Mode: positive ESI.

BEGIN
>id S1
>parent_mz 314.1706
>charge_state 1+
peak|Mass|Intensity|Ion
1|314.1714|38.0|precursor
2|298.1517|4.2|
3|272.1720|10.2|
4|251.0964|4.0|
5|218.1226|7.9|
6|217.1186|62.7|C9H17N2O4+ loss of C5H7NO
7|195.1136|5.1|C10H15N2O2+
8|187.1083|5.2|C8H15N2O3+
9|175.1194|4.1|
10|159.0279|8.8|
11|126.0554|8.9|C6H8NO2+
12|122.0717|4.9|C6H8N3+
13|116.0710|8.0|C5H10NO2+
14|98.0602|7.5|C5H8NO+
15|86.0966|4.4|C5H12N+
16|71.0688|4.3|
17|70.0655|100.0|C4H8N+
END
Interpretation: [M+H]+ of C14H23N3O5; a weak lead is Pro-Pro-Thr, CC(O)C(NC(=O)C1CCCN1C(=O)C1CCCN1)C(=O)O or something close to it. (p = 0.64). Retention time: 22 s.
Structure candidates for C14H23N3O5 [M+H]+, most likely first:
- Pro-Pro-Thr, CC(O)C(NC(=O)C1CCCN1C(=O)C1CCCN1)C(=O)O (0.64)
- something else (0.36)

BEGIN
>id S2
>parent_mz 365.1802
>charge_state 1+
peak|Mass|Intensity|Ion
1|365.1799|100.0|precursor
2|348.2032|17.5|
3|330.1926|18.1|
4|253.0995|9.0|
5|252.0957|80.9|C9H15N3NaO4+
6|251.1505|36.6|C12H19N4O2+
7|235.1191|21.9|C11H15N4O2+
8|234.0853|29.8|C9H13N3NaO3+
9|229.1550|35.5|C11H21N2O3+
10|223.1556|19.1|C11H19N4O+
11|166.0615|13.2|C7H8N3O2+
12|155.0430|45.4|C4H8N2NaO3+
13|120.0812|10.3|C8H10N+
14|116.0709|13.3|C5H10NO2+
15|110.0716|79.4|C5H8N3+
16|86.0966|17.1|C5H12N+
17|72.0811|21.7|C4H10N+
18|70.0655|40.4|C4H8N+
END
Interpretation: Likely formula C15H26N4O5 ([M+Na]+, ion C15H26N4NaO5+). This ion alone may not settle the call. (p = 0.77). Retention time: 67 s.

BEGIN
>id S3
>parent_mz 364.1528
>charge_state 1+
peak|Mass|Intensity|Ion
1|265.0854|20.9|C9H17N2O5S+ loss of C5H9NO
2|252.0958|21.6|
3|251.1504|15.6|C11H23O6+
4|223.1556|13.9|
5|219.0803|5.6|C8H15N2O3S+
6|215.1029|25.0|C9H15N2O4+
7|187.1083|22.9|C8H15N2O3+
8|169.0974|18.9|C8H13N2O2+
9|155.0429|8.6|
10|150.0586|35.5|C5H12NO2S+
11|133.0323|7.2|C5H9O2S+
12|110.0716|25.1|C5H8N3+
13|104.0531|14.1|C4H10NS+
14|86.0965|14.6|C5H12N+
15|84.0445|6.0|C4H6NO+
16|72.0811|100.0|C4H10N+
17|70.0655|10.5|C4H8N+
18|56.0500|5.5|C3H6N+
END
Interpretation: [M+H]+ of C14H25N3O6S; a weak lead is Val-Asp-Met, CSCCC(NC(=O)C(CC(=O)O)NC(=O)C(N)C(C)C)C(=O)O or something close to it. (p = 0.55). Retention time: 74 s.
Structure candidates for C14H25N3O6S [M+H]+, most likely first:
- Val-Asp-Met, CSCCC(NC(=O)C(CC(=O)O)NC(=O)C(N)C(C)C)C(=O)O (0.55)
- something else (0.45)

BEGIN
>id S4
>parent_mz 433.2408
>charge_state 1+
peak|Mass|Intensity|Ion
1|433.2426|100.0|precursor
2|337.1937|6.5|
3|336.1898|32.1|C15H27N3NaO4+ loss of C5H7NO
4|239.1370|16.7|C10H20N2NaO3+
5|235.1057|7.8|C10H16N2NaO3+
6|231.0979|4.7|C9H15N2O5+
7|203.1034|5.7|C8H15N2O4+
8|201.1242|5.7|C9H17N2O3+
9|187.1084|5.7|C8H15N2O3+
10|173.1291|4.3|C8H17N2O2+
11|138.0531|21.6|C5H9NNaO2+
12|132.1025|4.4|C6H14NO2+
13|122.0717|12.3|C6H8N3+
14|104.0530|6.4|
15|86.0966|26.5|C5H12N+
16|74.0604|8.1|C3H8NO+
17|72.0811|20.4|C4H10N+
18|70.0655|9.1|C4H8N+
END
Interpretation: [M+Na]+ of C20H34N4O5; a weak lead is CC(C)C(N)C(=O)NC(C(=O)N1CCCC1C(=O)N1CCCC1C(=O)O)C(C)C or something close to it. This ion alone may not settle the call. (p = 0.57). Retention time: 90 s.

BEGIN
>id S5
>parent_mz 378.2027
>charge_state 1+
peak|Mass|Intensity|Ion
1|279.1344|5.7|C14H19N2O4+ loss of C5H9NO
2|263.1393|14.1|C14H19N2O3+
3|236.1479|7.9|
4|235.1444|54.9|C13H19N2O2+
5|137.0796|8.9|
6|136.0763|100.0|C8H10NO+
7|120.0812|4.4|C8H10N+
8|117.0742|5.1|
9|116.0710|95.2|C5H10NO2+
10|86.0966|4.1|C5H12N+
11|72.0811|54.5|C4H10N+
12|70.0655|21.2|C4H8N+
END
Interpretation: [M+H]+ of C19H27N3O5; a weak lead is Tyr-Val-Pro, CC(C)C(NC(=O)C(N)Cc1ccc(O)cc1)C(=O)N1CCCC1C(=O)O or something close to it. (p = 0.52). Retention time: 90 s.
Structure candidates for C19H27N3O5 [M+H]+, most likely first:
- Val-Tyr-Pro, CC(C)C(N)C(=O)NC(Cc1ccc(O)cc1)C(=O)N1CCCC1C(=O)O (0.27)
- Tyr-Val-Pro, CC(C)C(NC(=O)C(N)Cc1ccc(O)cc1)C(=O)N1CCCC1C(=O)O (0.20)
- something else (0.53)

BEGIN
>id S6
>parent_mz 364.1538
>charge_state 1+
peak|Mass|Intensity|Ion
1|252.0958|22.7|
2|251.1505|97.3|C11H23O6+
3|247.0751|43.2|C9H15N2O4S+
4|233.1135|40.8|C9H17N2O5+
5|223.1557|86.2|
6|219.0801|26.6|C8H15N2O3S+
7|201.0701|31.8|C8H13N2O2S+
8|178.1344|23.4|C10H16N3+
9|174.0589|27.4|C7H12NO2S+
10|136.0763|25.1|C8H10NO+
11|120.0812|56.8|C8H10N+
12|110.0716|96.2|C5H8N3+
13|104.0531|100.0|C4H10NS+
14|86.0966|77.8|C5H12N+
15|84.0446|26.0|C4H6NO+
16|72.0811|83.5|C4H10N+
17|70.0655|34.7|C4H8N+
18|56.0500|51.6|C3H6N+
END
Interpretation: Best ion formula, uncertain: C14H26N3O6S+. (p = 0.58). Retention time: 97 s.
Structure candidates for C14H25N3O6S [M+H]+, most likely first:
- Met-Asp-Val, CSCCC(N)C(=O)NC(CC(=O)O)C(=O)NC(C(=O)O)C(C)C (0.30)
- Asp-Met-Val, CSCCC(NC(=O)C(N)CC(=O)O)C(=O)NC(C(=O)O)C(C)C (0.03)
- something else (0.67)

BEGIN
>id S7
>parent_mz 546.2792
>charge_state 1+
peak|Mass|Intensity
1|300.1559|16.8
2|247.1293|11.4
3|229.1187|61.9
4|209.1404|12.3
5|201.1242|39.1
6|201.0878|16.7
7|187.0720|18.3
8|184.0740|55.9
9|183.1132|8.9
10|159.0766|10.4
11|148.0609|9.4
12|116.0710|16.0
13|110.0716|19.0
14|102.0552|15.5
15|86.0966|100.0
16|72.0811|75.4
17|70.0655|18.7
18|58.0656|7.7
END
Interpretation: Low-mass fragments fit 159.0766 C6H11N2O3+, 148.0609 C5H10NO4+, 116.0710 C5H10NO2+, 110.0716 C5H8N3+, 102.0552 C4H8NO2+, 86.0966 C5H12N+, 72.0811 C4H10N+, 70.0655 C4H8N+, 58.0656 C3H8N+. Retention time: 99 s.

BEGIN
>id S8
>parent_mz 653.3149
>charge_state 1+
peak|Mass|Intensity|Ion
1|371.1931|15.1|
2|314.1714|16.1|C14H24N3O5+
3|300.1559|24.8|C13H22N3O5+
4|283.1297|10.8|
5|265.1189|10.5|C13H17N2O4+
6|258.1087|42.3|C10H16N3O5+
7|235.1079|13.5|C12H15N2O3+
8|207.1135|23.2|C11H15N2O2+
9|201.0878|30.3|
10|187.0720|33.5|C7H11N2O4+
11|171.1131|53.2|C8H15N2O2+
12|143.1184|13.3|C7H15N2O+
13|136.0763|100.0|C8H10NO+
14|102.0552|37.4|C4H8NO2+
15|86.0966|87.3|C5H12N+
16|84.0446|12.7|C4H6NO+
17|72.0811|9.9|C4H10N+
18|70.0655|32.7|C4H8N+
END
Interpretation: Best ion formula, uncertain: C29H45N6O11+. (p = 0.55). Retention time: 110 s.

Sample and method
Species: Mus musculus
MS platform: Q-Exactive
Material: feces
Project: assorted dataset
